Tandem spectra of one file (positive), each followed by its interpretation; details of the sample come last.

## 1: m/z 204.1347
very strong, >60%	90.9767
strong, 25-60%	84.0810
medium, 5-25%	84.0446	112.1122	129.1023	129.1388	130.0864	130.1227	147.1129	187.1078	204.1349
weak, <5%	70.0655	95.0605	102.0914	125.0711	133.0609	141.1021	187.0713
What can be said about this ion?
Neutral losses: C2H5NO2 to 129.1023. Ion formula C8H18N3O3+; adduct and structure open. This scan alone may not settle the call. Observed at 0.2 min.

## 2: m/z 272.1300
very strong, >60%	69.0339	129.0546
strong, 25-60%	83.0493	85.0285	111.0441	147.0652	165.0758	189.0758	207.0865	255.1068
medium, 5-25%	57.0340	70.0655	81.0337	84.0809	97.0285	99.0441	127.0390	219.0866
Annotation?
Fragments with one fitting formula: 85.0285 C4H5O2+, 84.0809 C5H10N+, 70.0655 C4H8N+, 57.0340 C3H5O+. Ranked ion formulas (unconfirmed): C16H18NO3+, score 0.13. Observed at 0.3 min.

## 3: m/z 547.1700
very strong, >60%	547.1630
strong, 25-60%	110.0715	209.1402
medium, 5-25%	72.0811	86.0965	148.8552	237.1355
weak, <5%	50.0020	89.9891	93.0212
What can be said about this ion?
Fragments with one fitting formula: 86.0965 C5H12N+, 72.0811 C4H10N+. Observed at 1.0 min.

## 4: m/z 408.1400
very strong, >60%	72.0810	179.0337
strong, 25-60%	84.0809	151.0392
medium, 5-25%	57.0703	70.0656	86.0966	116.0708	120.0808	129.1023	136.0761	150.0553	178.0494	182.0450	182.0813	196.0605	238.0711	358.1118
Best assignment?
Fragments with one fitting formula: 120.0808 C8H10N+, 116.0708 C5H10NO2+, 86.0966 C5H12N+, 84.0809 C5H10N+, 72.0810 C4H10N+. Ranked ion formulas (unconfirmed): C18H22N3O8+, score 0.26. Observed at 1.2 min.

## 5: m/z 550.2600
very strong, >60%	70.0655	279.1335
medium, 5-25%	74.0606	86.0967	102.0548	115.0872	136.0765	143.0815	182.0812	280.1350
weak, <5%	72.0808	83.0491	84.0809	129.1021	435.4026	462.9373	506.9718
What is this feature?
Ion C24H36N7O8+, likely [M+H]+ of C24H35N7O8; structure open. Observed at 1.5 min.
Structure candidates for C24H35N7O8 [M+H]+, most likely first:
- N=C(N)NCCCC(NC(=O)C(N)CC(=O)O)C(=O)N1CCCC1C(=O)NC(Cc1ccc(O)cc1)C(=O)O (in silico) 7%
- N=C(N)NCCCC(N)C(=O)NC(CC(=O)O)C(=O)N1CCCC1C(=O)NC(Cc1ccc(O)cc1)C(=O)O (in silico) 6%
- other 87%

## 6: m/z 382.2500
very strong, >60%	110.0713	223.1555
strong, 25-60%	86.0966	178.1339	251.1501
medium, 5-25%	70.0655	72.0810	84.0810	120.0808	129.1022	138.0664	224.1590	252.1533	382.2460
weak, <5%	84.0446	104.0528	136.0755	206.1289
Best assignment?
Fragments with one fitting formula: 120.0808 C8H10N+, 86.0966 C5H12N+, 84.0810 C5H10N+, 72.0810 C4H10N+, 70.0655 C4H8N+. Observed at 1.6 min.

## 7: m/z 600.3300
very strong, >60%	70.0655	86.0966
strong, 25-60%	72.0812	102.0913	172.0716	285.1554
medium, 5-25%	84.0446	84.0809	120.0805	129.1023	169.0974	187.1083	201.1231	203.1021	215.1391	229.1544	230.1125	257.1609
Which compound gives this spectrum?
Fragments with one fitting formula: 120.0805 C8H10N+, 86.0966 C5H12N+, 84.0809 C5H10N+, 72.0812 C4H10N+, 70.0655 C4H8N+. Observed at 2.2 min.

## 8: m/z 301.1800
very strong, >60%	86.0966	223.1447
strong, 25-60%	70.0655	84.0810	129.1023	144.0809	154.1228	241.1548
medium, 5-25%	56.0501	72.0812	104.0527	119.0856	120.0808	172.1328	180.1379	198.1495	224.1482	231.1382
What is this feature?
Fragments with one fitting formula: 120.0808 C8H10N+, 86.0966 C5H12N+, 84.0810 C5H10N+, 72.0812 C4H10N+, 70.0655 C4H8N+. Observed at 2.5 min.

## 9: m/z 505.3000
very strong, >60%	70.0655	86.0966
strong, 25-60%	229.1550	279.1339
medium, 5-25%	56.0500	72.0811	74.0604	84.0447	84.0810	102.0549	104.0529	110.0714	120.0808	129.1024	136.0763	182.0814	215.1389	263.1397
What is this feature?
Ion C26H41N4O6+, likely [M+H]+ of C26H40N4O6; structure open. Likely class: Polypeptides. Observed at 2.5 min.

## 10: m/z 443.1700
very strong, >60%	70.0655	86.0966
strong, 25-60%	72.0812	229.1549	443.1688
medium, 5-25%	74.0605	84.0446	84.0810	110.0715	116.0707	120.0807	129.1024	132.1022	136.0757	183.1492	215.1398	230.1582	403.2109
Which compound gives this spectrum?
Fragments with one fitting formula: 120.0807 C8H10N+, 86.0966 C5H12N+, 84.0810 C5H10N+, 72.0812 C4H10N+, 70.0655 C4H8N+. Observed at 2.5 min.

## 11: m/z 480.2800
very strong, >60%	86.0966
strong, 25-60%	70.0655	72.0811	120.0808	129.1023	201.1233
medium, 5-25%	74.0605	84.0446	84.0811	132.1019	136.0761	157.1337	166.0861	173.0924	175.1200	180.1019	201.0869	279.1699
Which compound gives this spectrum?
Fragments with one fitting formula: 120.0808 C8H10N+, 86.0966 C5H12N+, 84.0811 C5H10N+, 72.0811 C4H10N+, 70.0655 C4H8N+. Observed at 2.6 min.

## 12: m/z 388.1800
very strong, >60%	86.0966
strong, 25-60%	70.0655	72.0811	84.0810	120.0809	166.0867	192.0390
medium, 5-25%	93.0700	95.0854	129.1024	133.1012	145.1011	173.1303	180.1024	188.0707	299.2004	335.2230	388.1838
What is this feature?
Fragments with one fitting formula: 120.0809 C8H10N+, 86.0966 C5H12N+, 84.0810 C5H10N+, 72.0811 C4H10N+, 70.0655 C4H8N+. Observed at 2.6 min.

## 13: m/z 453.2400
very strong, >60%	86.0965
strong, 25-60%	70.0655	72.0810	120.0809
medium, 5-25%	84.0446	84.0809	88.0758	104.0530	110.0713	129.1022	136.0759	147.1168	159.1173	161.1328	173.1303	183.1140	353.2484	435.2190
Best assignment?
Fragments with one fitting formula: 120.0809 C8H10N+, 86.0965 C5H12N+, 84.0809 C5H10N+, 72.0810 C4H10N+, 70.0655 C4H8N+. Observed at 2.6 min.

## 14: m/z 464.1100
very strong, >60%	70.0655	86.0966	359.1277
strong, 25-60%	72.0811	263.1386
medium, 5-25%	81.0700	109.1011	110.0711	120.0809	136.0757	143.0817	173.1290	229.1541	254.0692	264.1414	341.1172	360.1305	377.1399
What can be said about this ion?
Fragments with one fitting formula: 120.0809 C8H10N+, 109.1011 C8H13+, 86.0966 C5H12N+, 72.0811 C4H10N+, 70.0655 C4H8N+. Observed at 2.7 min.

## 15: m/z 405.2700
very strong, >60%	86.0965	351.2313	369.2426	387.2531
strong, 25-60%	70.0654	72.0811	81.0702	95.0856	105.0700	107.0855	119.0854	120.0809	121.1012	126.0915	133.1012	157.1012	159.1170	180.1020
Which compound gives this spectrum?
Fragments with one fitting formula: 159.1170 C12H15+, 95.0856 C7H11+, 86.0965 C5H12N+, 81.0702 C6H9+, 70.0654 C4H8N+. Observed at 3.0 min.

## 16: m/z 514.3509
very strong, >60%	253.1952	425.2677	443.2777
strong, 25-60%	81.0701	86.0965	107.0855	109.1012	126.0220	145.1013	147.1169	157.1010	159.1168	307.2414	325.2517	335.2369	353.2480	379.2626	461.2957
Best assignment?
Fragments with one fitting formula: 159.1168 C12H15+, 157.1010 C12H13+, 147.1169 C11H15+, 86.0965 C5H12N+, 81.0701 C6H9+. Ranked ion formulas (unconfirmed): C31H48NO5+, score 0.39. Observed at 3.2 min.

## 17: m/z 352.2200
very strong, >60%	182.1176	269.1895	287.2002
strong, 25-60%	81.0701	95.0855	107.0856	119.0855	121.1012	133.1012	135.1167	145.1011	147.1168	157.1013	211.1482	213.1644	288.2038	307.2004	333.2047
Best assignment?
Ion formula probably C20H31O5+. What was isolated is the M+1 isotope of that ion. Observed at 3.5 min.

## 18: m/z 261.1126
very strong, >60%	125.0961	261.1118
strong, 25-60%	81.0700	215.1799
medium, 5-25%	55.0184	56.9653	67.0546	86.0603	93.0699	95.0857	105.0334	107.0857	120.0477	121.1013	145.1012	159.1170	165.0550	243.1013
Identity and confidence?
Neutral losses: H2O to 243.1013. Ion C15H17O4+, likely [M+H]+ of C15H16O4; structure open. Observed at 3.6 min.

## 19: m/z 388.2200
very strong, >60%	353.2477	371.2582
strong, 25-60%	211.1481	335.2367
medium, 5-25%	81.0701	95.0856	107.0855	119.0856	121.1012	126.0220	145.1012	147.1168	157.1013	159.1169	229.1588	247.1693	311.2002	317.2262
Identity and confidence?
Fragments with one fitting formula: 159.1169 C12H15+, 157.1013 C12H13+, 119.0856 C9H11+, 107.0855 C8H11+, 95.0856 C7H11+. Observed at 3.7 min.

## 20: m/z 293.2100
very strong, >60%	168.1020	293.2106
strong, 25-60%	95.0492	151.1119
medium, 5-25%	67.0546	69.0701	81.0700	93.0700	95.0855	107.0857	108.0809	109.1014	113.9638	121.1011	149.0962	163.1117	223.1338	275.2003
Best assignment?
Neutral losses: H2O to 275.2003. Ion formula C18H29O3+; adduct and structure open. Likely class: Fatty Acyls. Observed at 4.0 min.

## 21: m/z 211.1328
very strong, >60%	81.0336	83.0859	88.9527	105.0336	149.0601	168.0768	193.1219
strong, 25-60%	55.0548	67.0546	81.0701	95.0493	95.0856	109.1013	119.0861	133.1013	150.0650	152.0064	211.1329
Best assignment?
Neutral losses: H2O to 193.1219. Ion C12H19O3+, likely [M+H]+ of C12H18O3; structure open. Observed at 4.1 min.
Structure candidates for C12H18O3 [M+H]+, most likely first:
- 2-furan-octanoic acid, O=C(O)CCCCCCCc1ccco1 41%
- 7-(2-oxocyclopent-3-en-1-yl)heptanoic acid, O=C(O)CCCCCCC1CC=CC1=O 4%
- other 55%

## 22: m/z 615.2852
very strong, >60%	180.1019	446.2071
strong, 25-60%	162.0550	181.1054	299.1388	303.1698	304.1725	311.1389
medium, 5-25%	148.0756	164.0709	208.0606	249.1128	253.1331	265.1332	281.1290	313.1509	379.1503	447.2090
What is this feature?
Not annotated. Observed at 4.2 min.

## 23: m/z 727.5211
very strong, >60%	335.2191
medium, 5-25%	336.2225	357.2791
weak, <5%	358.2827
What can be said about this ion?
Ranked ion formulas (unconfirmed): C39H77NaO8P+, score 0.15. Observed at 4.9 min.

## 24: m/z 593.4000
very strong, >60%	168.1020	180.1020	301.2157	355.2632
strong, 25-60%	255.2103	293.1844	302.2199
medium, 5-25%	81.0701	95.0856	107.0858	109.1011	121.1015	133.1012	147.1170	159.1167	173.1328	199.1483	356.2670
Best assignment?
Fragments with one fitting formula: 121.1015 C9H13+, 109.1011 C8H13+, 107.0858 C8H11+, 95.0856 C7H11+, 81.0701 C6H9+. Ranked ion formulas (unconfirmed): C29H57N2O10+, score 0.15. Observed at 5.1 min.

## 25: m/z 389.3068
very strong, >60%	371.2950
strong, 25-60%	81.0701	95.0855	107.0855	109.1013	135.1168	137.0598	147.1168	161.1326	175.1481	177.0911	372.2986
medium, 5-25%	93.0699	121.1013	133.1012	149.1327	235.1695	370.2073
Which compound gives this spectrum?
Neutral losses: H2O to 371.2950. Ion formula C25H41O3+; adduct and structure open. Likely class: Steroids and steroid derivatives. This scan alone may not settle the call. Observed at 5.1 min.

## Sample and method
Sample origin: Rattus norvegicus
Mass spectrometer: Q Exactive
Study design: Fecal metabolomics of male Sprague Dawley rats fed a control diet or a prebiotic diet (galactooligosaccharides and polydextrose) over several weeks. Samples were collected at two research sites, alongside environmental and blank controls.
Material: feces
Project: ONR RatStudy
MassIVE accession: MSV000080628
